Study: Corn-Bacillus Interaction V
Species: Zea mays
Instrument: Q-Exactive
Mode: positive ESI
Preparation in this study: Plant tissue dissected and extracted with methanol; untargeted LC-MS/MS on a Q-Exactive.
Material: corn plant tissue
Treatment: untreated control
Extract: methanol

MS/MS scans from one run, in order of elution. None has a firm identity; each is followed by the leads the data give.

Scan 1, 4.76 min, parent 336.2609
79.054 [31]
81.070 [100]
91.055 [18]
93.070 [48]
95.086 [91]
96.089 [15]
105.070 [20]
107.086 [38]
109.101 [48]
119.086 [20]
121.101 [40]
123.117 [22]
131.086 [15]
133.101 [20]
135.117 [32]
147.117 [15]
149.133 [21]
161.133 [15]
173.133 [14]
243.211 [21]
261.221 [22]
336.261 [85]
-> The ion is C21H35O3+. The selected precursor is its M+1 isotope peak. Estimated probability 0.98.

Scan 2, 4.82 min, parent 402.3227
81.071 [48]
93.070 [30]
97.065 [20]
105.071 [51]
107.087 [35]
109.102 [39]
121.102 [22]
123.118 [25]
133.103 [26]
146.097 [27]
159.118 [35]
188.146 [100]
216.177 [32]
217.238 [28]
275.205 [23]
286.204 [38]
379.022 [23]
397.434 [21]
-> Tentative composition C22H44NO5+. This scan alone may not settle the call. Estimated probability 0.74.
Fragment ions: 81.071 = C6H9+; 93.070 = C7H9+; 97.065 = C6H9O+; 105.071 = C8H9+; 107.087 = C8H11+; 109.102 = C8H13+; 121.102 = C9H13+; 123.118 = C9H15+; 159.118 = C12H15+

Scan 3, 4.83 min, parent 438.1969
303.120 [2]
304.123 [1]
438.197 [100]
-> Tentative composition C24H30NaO6+. The selected precursor is its M+1 isotope peak. Estimated probability 0.67.

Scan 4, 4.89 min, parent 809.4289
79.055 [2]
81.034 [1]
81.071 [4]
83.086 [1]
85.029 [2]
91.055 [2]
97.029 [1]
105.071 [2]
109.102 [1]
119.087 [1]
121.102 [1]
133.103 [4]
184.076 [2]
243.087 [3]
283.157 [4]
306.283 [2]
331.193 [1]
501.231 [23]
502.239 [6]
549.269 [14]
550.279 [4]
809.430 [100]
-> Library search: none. No confident formula. Small ions: 97.029 C5H5O2+, 91.055 C7H7+, 85.029 C4H5O2+, 83.086 C6H11+, 81.034 C5H5O+, 79.055 C6H7+.

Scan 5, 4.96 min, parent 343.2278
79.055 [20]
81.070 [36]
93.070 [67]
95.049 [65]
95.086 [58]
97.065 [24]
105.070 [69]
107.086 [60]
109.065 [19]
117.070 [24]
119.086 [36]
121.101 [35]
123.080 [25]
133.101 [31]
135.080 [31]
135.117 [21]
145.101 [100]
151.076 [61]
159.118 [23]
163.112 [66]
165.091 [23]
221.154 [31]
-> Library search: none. Tentative formulas, best first: C22H31O3+, score 0.74. Assuming C22H31O3+: fragments: 221.154 C14H21O2+, 165.091 C10H13O2+, 163.112 C11H15O+, 159.118 C12H15+, 151.076 C9H11O2+, 145.101 C11H13+, 135.117 C10H15+, 135.080 C9H11O+, 133.101 C10H13+, 123.080 C8H11O+, 121.101 C9H13+, 119.086 C9H11+, 117.070 C9H9+, 109.065 C7H9O+, 107.086 C8H11+, 105.070 C8H9+, 97.065 C6H9O+, 95.086 C7H11+, 95.049 C6H7O+, 93.070 C7H9+, 81.070 C6H9+, 79.055 C6H7+.

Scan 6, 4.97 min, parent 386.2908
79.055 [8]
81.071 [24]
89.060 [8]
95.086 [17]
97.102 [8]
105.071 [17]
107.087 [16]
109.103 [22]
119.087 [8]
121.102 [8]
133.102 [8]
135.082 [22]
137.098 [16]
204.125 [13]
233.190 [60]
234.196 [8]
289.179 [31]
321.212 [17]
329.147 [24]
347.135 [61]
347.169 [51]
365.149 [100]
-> Tentative composition C21H40NO5+. This scan alone may not settle the call. Much of the strong signal is not assigned to this ion.

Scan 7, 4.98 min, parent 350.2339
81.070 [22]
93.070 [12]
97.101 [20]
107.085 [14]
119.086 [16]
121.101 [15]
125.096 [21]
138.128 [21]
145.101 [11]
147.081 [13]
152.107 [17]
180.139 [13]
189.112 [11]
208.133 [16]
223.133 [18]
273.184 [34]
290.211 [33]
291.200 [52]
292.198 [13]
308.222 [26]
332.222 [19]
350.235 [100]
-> The ion is C20H32NO4+. Estimated probability 0.99.
Fragment ions: 81.070 = C6H9+; 93.070 = C7H9+; 97.101 = C7H13+; 107.085 = C8H11+; 119.086 = C9H11+; 121.101 = C9H13+; 125.096 = C8H13O+; 138.128 = C9H16N+; 145.101 = C11H13+; 147.081 = C10H11O+; 152.107 = C9H14NO+ (C11H18O3 lost); 180.139 = C11H18NO+ (C9H14O3 lost); 189.112 = C9H17O4+ (C11H15N lost); 208.133 = C12H18NO2+ (C8H14O2 lost); 223.133 = C13H19O3+ (C7H13NO lost); 273.184 = C18H25O2+ (C2H7NO2 lost); 290.211 = C18H28NO2+ (C2H4O2 lost); 308.222 = C18H30NO3+ (C2H2O lost); 332.222 = C20H30NO3+ (H2O lost); 350.235 = C20H32NO4+ precursor

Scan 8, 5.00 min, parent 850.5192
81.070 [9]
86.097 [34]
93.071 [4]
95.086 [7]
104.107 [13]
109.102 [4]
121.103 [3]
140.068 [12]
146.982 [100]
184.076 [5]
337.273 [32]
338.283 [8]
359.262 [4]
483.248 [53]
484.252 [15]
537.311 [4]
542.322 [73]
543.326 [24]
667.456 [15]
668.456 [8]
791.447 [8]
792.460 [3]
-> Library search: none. No confident formula. Small ions: 104.107 C5H14NO+, 95.086 C7H11+, 86.097 C5H12N+, 81.070 C6H9+.

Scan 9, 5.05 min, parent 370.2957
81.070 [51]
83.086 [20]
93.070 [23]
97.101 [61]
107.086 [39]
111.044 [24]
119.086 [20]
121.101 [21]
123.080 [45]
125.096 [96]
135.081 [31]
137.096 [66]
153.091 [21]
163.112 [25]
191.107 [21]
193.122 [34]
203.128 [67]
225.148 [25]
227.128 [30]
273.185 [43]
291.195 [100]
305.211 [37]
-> Tentative composition C21H40NO4+. Estimated probability 0.61.
Chance of each structure for C21H36O4 [M+NH4]+: 10-O-but-3-yn-2-yl 1-O-heptyl decanedioate, C#CC(C)OC(=O)CCCCCCCCC(=O)OCCCCCCC, p=10%; not listed, p=90%
Fragment ions: 81.070 = C6H9+; 83.086 = C6H11+; 93.070 = C7H9+; 97.101 = C7H13+; 107.086 = C8H11+; 111.044 = C6H7O2+; 119.086 = C9H11+; 121.101 = C9H13+; 123.080 = C8H11O+; 125.096 = C8H13O+; 135.081 = C9H11O+; 137.096 = C9H13O+; 153.091 = C9H13O2+; 163.112 = C11H15O+; 191.107 = C12H15O2+ (C9H25NO2 lost); 193.122 = C12H17O2+ (C9H23NO2 lost); 203.128 = C10H19O4+ (C11H21N lost); 225.148 = C13H21O3+ (C8H19NO lost); 227.128 = C12H19O4+ (C9H21N lost)

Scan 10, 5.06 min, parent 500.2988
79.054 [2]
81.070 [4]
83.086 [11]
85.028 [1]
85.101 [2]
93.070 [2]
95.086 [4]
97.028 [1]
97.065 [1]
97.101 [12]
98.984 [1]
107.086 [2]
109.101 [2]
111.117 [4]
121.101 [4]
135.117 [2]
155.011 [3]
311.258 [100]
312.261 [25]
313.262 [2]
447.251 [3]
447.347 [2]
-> Ion C22H47NO9P+, likely [M+NH4]+ of C22H43O9P; structure open. Likely class: Glycerophospholipids. Estimated probability 0.88.
Fragment ions: 81.070 = C6H9+; 83.086 = C6H11+; 95.086 = C7H11+; 97.101 = C7H13+; 111.117 = C8H15+; 311.258 = C19H35O3+ (C3H12NO6P lost)

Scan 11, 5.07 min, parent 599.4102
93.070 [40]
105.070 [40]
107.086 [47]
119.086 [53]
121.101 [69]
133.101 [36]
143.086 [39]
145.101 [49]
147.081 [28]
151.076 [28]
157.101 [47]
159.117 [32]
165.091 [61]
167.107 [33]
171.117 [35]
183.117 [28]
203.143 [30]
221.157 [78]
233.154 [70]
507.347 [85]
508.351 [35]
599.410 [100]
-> Tentative composition C40H55O4+. Estimated probability 0.79.
Fragment ions: 93.070 = C7H9+; 105.070 = C8H9+; 107.086 = C8H11+; 119.086 = C9H11+; 121.101 = C9H13+; 133.101 = C10H13+; 143.086 = C11H11+; 145.101 = C11H13+; 147.081 = C10H11O+; 151.076 = C9H11O2+; 157.101 = C12H13+; 159.117 = C12H15+; 165.091 = C10H13O2+; 167.107 = C10H15O2+; 171.117 = C13H15+; 183.117 = C14H15+; 203.143 = C14H19O+; 233.154 = C15H21O2+; 507.347 = C33H47O4+ (C7H8 lost); 599.410 = C40H55O4+ precursor

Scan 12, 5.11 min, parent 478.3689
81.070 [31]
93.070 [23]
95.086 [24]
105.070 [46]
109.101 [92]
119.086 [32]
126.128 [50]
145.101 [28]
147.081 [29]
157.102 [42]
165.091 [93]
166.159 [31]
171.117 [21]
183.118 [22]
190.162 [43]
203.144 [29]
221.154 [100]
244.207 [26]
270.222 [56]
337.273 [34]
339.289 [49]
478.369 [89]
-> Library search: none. Tentative formulas, best first: C32H48NO2+, score 0.62. Assuming C32H48NO2+: peaks explained: 270.222 C19H28N+, 244.207 C17H26N+, 221.154 C14H21O2+, 203.144 C14H19O+, 183.118 C14H15+, 171.117 C13H15+, 166.159 C11H20N+, 165.091 C10H13O2+, 157.102 C12H13+, 147.081 C10H11O+, 145.101 C11H13+, 126.128 C8H16N+, 119.086 C9H11+, 109.101 C8H13+, 105.070 C8H9+, 95.086 C7H11+, 93.070 C7H9+, 81.070 C6H9+.

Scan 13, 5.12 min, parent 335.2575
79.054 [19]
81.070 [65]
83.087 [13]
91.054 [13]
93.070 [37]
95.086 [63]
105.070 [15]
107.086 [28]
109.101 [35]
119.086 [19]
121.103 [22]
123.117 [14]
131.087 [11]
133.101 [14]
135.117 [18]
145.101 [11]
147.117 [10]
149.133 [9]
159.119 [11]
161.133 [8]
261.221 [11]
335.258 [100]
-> Tentatively the lipid MG 18:3 (C21H36O4, [M+H-H2O]+). Estimated probability 0.69.
Fragment ions: 79.054 = C6H7+; 81.070 = C6H9+; 83.087 = C6H11+; 91.054 = C7H7+; 93.070 = C7H9+; 95.086 = C7H11+; 105.070 = C8H9+; 107.086 = C8H11+; 109.101 = C8H13+; 119.086 = C9H11+; 123.117 = C9H15+; 133.101 = C10H13+; 135.117 = C10H15+; 145.101 = C11H13+ (C10H22O3 lost); 147.117 = C11H15+ (C10H20O3 lost); 149.133 = C11H17+ (C10H18O3 lost); 161.133 = C12H17+ (C9H18O3 lost); 261.221 = C18H29O+ (C3H6O2 lost); 335.258 = C21H35O3+ precursor

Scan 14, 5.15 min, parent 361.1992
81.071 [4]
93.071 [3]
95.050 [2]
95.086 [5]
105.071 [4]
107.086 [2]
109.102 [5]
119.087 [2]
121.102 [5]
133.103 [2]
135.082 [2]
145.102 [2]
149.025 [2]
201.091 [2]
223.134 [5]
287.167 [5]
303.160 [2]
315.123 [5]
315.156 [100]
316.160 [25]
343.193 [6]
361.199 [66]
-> Tentative composition C19H30NaO5+. This ion alone may not settle the call. Estimated probability 0.87.
Fragment ions: 81.071 = C6H9+; 95.086 = C7H11+; 315.156 = C17H24NaO4+ (C2H6O lost); 361.199 = C19H30NaO5+ precursor

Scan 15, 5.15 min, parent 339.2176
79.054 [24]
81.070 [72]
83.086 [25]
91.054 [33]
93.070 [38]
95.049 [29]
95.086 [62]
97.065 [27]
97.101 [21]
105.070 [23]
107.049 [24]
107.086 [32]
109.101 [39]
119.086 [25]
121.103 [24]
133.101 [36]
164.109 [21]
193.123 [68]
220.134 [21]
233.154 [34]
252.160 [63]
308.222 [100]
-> Ion C19H31O5+, likely [M+H]+ of C19H30O5; structure open. Estimated probability 0.76.
Fragment ions: 79.054 = C6H7+; 81.070 = C6H9+; 83.086 = C6H11+; 91.054 = C7H7+; 93.070 = C7H9+; 95.049 = C6H7O+; 95.086 = C7H11+; 97.065 = C6H9O+; 97.101 = C7H13+; 105.070 = C8H9+; 107.049 = C7H7O+; 107.086 = C8H11+; 109.101 = C8H13+; 119.086 = C9H11+; 133.101 = C10H13+; 193.123 = C12H17O2+ (C7H14O3 lost); 233.154 = C15H21O2+ (C4H10O3 lost)

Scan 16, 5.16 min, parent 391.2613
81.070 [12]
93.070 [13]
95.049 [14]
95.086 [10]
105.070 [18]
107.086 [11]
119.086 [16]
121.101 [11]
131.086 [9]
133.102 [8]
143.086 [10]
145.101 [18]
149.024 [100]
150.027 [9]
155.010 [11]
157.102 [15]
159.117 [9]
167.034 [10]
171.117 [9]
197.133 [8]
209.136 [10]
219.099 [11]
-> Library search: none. Tentative formulas, best first: C20H40O5P+, score 0.37; C22H35N2O4+, score 0.17. Small ions: 171.117 C13H15+, 159.117 C12H15+, 157.102 C12H13+, 145.101 C11H13+, 143.086 C11H11+, 133.102 C10H13+, 131.086 C10H11+, 121.101 C9H13+, 119.086 C9H11+, 107.086 C8H11+, 105.070 C8H9+, 95.086 C7H11+, 95.049 C6H7O+, 93.070 C7H9+, 81.070 C6H9+.

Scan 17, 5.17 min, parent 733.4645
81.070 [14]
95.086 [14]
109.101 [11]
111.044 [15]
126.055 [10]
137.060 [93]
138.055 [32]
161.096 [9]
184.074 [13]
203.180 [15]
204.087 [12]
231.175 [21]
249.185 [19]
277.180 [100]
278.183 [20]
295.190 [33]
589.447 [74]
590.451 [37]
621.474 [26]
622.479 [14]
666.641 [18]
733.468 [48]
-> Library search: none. Tentative formulas, best first: C40H65N2O10+, score 0.22. Small ions: 126.055 C6H8NO2+, 111.044 C6H7O2+, 109.101 C8H13+, 95.086 C7H11+, 81.070 C6H9+.

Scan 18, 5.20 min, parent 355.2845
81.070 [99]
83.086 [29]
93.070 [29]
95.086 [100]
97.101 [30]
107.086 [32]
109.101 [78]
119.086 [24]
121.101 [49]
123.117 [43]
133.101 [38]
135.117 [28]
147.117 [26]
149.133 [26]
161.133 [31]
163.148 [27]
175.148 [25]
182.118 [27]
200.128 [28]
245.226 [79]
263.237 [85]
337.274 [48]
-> Ion C21H39O4+, likely [M+H]+ of C21H38O4; structure open. Estimated probability 0.94.
Fragment ions: 81.070 = C6H9+; 83.086 = C6H11+; 93.070 = C7H9+; 95.086 = C7H11+; 97.101 = C7H13+; 107.086 = C8H11+; 109.101 = C8H13+; 119.086 = C9H11+; 121.101 = C9H13+; 123.117 = C9H15+; 133.101 = C10H13+; 135.117 = C10H15+; 147.117 = C11H15+; 149.133 = C11H17+; 161.133 = C12H17+ (C9H22O4 lost); 163.148 = C12H19+ (C9H20O4 lost); 175.148 = C13H19+ (C8H20O4 lost); 245.226 = C18H29+ (C3H10O4 lost); 263.237 = C18H31O+ (C3H8O3 lost); 337.274 = C21H37O3+ (H2O lost)

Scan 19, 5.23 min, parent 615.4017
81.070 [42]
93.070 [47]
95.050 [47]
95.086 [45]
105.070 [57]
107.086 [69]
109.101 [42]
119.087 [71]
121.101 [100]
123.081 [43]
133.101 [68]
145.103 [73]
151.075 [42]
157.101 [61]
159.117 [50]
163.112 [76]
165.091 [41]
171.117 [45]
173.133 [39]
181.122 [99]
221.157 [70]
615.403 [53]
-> Tentative composition C40H55O5+. Estimated probability 0.68.
Fragment ions: 81.070 = C6H9+; 93.070 = C7H9+; 95.050 = C6H7O+; 95.086 = C7H11+; 105.070 = C8H9+; 107.086 = C8H11+; 109.101 = C8H13+; 121.101 = C9H13+; 123.081 = C8H11O+; 133.101 = C10H13+; 151.075 = C9H11O2+; 157.101 = C12H13+; 159.117 = C12H15+; 163.112 = C11H15O+; 165.091 = C10H13O2+; 171.117 = C13H15+; 173.133 = C13H17+; 181.122 = C11H17O2+; 615.403 = C40H55O5+ precursor

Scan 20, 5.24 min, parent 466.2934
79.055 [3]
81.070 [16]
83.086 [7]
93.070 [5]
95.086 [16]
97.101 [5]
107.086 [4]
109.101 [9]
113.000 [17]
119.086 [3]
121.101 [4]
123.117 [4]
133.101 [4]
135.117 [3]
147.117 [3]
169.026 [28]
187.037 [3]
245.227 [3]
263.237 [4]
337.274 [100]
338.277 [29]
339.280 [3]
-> Tentatively CCCCCC=CCC=CCCCCCCCC(=O)OCC(O)COP(=O)(O)OC or a related isomer (C22H41O7P, [M+NH4]+). Likely class: Glycerophospholipids. Estimated probability 0.52.
Chance of each structure for C22H41O7P [M+NH4]+: CCCCCC=CCC=CCCCCCCCC(=O)OCC(O)COP(=O)(O)OC, p=52%; CCCCCC=CCC=CCCCCCCCC(=O)OC(CO)COP(=O)(O)OC (in silico), p=4%; not listed, p=44%
Fragment ions: 81.070 = C6H9+; 83.086 = C6H11+; 93.070 = C7H9+; 95.086 = C7H11+; 97.101 = C7H13+; 109.101 = C8H13+; 113.000 = CH6O4P+; 121.101 = C9H13+; 123.117 = C9H15+; 169.026 = C4H10O5P+; 263.237 = C18H31O+; 337.274 = C21H37O3+ (CH8NO4P lost)

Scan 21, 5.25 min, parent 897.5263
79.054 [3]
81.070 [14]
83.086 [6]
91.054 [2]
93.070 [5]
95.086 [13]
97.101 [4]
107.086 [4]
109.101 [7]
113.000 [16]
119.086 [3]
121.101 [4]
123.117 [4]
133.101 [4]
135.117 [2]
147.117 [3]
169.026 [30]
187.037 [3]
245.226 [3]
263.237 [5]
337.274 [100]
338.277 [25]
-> Ion C44H83O14P2+, likely [2M+H]+ of C22H41O7P; structure open. This ion alone may not settle the call. Estimated probability 0.83.
Fragment ions: 81.070 = C6H9+; 83.086 = C6H11+; 93.070 = C7H9+; 95.086 = C7H11+; 97.101 = C7H13+; 109.101 = C8H13+; 113.000 = CH6O4P+; 123.117 = C9H15+; 169.026 = C4H10O5P+; 263.237 = C18H31O+; 337.274 = C21H37O3+

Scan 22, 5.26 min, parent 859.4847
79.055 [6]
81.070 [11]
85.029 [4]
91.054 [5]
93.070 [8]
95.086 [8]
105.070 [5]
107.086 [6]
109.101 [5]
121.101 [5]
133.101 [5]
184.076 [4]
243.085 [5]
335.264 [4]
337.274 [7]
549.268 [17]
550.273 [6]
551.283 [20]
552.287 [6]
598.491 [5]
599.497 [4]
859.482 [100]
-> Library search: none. No confident formula. Small ions: 133.101 C10H13+, 121.101 C9H13+, 109.101 C8H13+, 107.086 C8H11+, 105.070 C8H9+, 95.086 C7H11+, 93.070 C7H9+, 91.054 C7H7+, 85.029 C4H5O2+, 81.070 C6H9+, 79.055 C6H7+. Commonly read as 91.054 (benzyl or tropylium), though other structures fit.
